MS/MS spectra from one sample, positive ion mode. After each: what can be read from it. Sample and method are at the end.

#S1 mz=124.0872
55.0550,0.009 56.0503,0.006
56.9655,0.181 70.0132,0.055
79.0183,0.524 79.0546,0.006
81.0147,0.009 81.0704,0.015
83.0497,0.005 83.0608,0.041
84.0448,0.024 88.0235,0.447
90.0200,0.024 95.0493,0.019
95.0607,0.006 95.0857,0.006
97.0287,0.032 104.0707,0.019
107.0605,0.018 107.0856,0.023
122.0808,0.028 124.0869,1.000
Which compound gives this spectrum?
The ion is C6H10N3+. Possibly formed in the source. Some main peaks are unassigned, so the spectrum may be mixed. RT 10.5 min.

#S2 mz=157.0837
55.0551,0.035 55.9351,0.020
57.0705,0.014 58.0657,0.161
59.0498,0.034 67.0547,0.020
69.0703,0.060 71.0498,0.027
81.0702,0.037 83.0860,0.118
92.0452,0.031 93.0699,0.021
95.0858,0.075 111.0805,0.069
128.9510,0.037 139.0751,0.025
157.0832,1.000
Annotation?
Losses from the precursor: H2O to 139.0751. Small ions: 59.0498 C3H7O+, 57.0705 C4H9+. Formula: undetermined. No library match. RT 10.5 min.

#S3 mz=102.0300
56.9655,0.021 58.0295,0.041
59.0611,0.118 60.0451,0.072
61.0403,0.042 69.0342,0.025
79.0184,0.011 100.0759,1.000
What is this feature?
Formula: undetermined. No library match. RT 10.5 min.

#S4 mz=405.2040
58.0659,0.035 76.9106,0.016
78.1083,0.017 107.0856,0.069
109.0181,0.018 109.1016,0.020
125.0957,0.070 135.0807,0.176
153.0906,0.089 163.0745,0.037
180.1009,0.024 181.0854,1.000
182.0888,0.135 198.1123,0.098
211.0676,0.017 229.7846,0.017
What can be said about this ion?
Small ions: 135.0807 C9H11O+, 107.0856 C8H11+. Formula: undetermined. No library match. RT 10.5 min.

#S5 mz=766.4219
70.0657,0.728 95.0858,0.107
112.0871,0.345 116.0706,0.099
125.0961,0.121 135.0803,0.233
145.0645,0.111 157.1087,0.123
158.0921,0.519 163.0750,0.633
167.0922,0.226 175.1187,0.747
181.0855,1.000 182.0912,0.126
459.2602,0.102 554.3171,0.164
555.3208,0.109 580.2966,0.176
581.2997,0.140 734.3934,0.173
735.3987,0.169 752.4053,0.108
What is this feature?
Tentatively 17-oxoonnamide B, C=C1CC(OC)(C(O)C(=O)NC2OCOC3C2OC(CC(=O)CCCC=CC=CC(=O)NC(CCCNC(=N)N)C(=O)O)C(C)(C)C3OC)OC(C)C1C or a related isomer (C37H59N5O12, [M+H]+). Class: Carboxylic acids and derivatives. Estimated probability 0.52. RT 10.5 min.
Peaks:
- 70.0657 C4H8N+
- 95.0858 C7H11+
- 112.0871 C5H10N3+
- 116.0706 C5H10NO2+
- 125.0961 C8H13O+
- 135.0803 C9H11O+
- 145.0645 C10H9O+
- 157.1087 C6H13N4O+
- 158.0921 C6H12N3O2+
- 163.0750 C10H11O2+
- 175.1187 C6H15N4O2+
- 181.0855 C10H13O3+
- 581.2997 C30H45O11+ (C7H15N5O lost)
Chance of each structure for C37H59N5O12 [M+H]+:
- 17-oxoonnamide B, C=C1CC(OC)(C(O)C(=O)NC2OCOC3C2OC(CC(=O)CCCC=CC=CC(=O)NC(CCCNC(=N)N)C(=O)O)C(C)(C)C3OC)OC(C)C1C 0.23
- other 0.77

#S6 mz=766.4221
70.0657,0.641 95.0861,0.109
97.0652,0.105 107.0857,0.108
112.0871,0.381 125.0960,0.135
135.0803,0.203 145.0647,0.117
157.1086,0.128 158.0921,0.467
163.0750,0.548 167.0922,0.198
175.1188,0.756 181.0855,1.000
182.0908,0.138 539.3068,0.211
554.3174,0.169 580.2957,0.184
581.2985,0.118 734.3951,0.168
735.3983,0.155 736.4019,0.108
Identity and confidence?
Tentatively 17-oxoonnamide B, C=C1CC(OC)(C(O)C(=O)NC2OCOC3C2OC(CC(=O)CCCC=CC=CC(=O)NC(CCCNC(=N)N)C(=O)O)C(C)(C)C3OC)OC(C)C1C or a related isomer (C37H59N5O12, [M+H]+). Class: Carboxylic acids and derivatives. Estimated probability 0.52. RT 10.5 min.
Peaks:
- 70.0657 C4H8N+
- 95.0861 C7H11+
- 97.0652 C6H9O+
- 107.0857 C8H11+
- 112.0871 C5H10N3+
- 125.0960 C8H13O+
- 135.0803 C9H11O+
- 145.0647 C10H9O+
- 157.1086 C6H13N4O+
- 158.0921 C6H12N3O2+
- 163.0750 C10H11O2+
- 175.1188 C6H15N4O2+
- 181.0855 C10H13O3+
- 580.2957 C24H44N4O12+•
- 581.2985 C30H45O11+ (C7H15N5O lost)
Chance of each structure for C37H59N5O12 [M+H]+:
- 17-oxoonnamide B, C=C1CC(OC)(C(O)C(=O)NC2OCOC3C2OC(CC(=O)CCCC=CC=CC(=O)NC(CCCNC(=N)N)C(=O)O)C(C)(C)C3OC)OC(C)C1C 0.23
- other 0.77

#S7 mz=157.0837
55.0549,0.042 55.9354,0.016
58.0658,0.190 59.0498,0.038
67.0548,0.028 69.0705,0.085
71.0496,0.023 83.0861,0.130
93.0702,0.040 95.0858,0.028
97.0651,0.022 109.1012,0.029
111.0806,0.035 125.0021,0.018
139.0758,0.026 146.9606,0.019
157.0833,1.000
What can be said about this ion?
Small ions: 59.0498 C3H7O+. Formula: undetermined. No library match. RT 10.5 min.

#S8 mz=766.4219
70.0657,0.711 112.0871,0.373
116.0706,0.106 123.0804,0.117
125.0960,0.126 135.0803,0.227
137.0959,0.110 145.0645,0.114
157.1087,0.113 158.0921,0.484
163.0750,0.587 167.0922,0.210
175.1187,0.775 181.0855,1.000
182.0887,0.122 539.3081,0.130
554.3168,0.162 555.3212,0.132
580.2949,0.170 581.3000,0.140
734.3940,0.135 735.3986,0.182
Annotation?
Tentatively 17-oxoonnamide B, C=C1CC(OC)(C(O)C(=O)NC2OCOC3C2OC(CC(=O)CCCC=CC=CC(=O)NC(CCCNC(=N)N)C(=O)O)C(C)(C)C3OC)OC(C)C1C or a related isomer (C37H59N5O12, [M+H]+). Class: Carboxylic acids and derivatives. Estimated probability 0.52. RT 10.5 min.
Peaks:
- 70.0657 C4H8N+
- 112.0871 C5H10N3+
- 116.0706 C5H10NO2+
- 123.0804 C8H11O+
- 125.0960 C8H13O+
- 135.0803 C9H11O+
- 137.0959 C9H13O+
- 145.0645 C10H9O+
- 157.1087 C6H13N4O+
- 158.0921 C6H12N3O2+
- 163.0750 C10H11O2+
- 175.1187 C6H15N4O2+
- 181.0855 C10H13O3+
- 580.2949 C24H44N4O12+•
Chance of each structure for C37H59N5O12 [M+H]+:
- 17-oxoonnamide B, C=C1CC(OC)(C(O)C(=O)NC2OCOC3C2OC(CC(=O)CCCC=CC=CC(=O)NC(CCCNC(=N)N)C(=O)O)C(C)(C)C3OC)OC(C)C1C 0.23
- other 0.77

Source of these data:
Mass spectrometer: Q Exactive
Preparation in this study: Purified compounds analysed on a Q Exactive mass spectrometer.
Method: Q Exactive
Run type: standard
Dataset: Theonella swinhoei standards
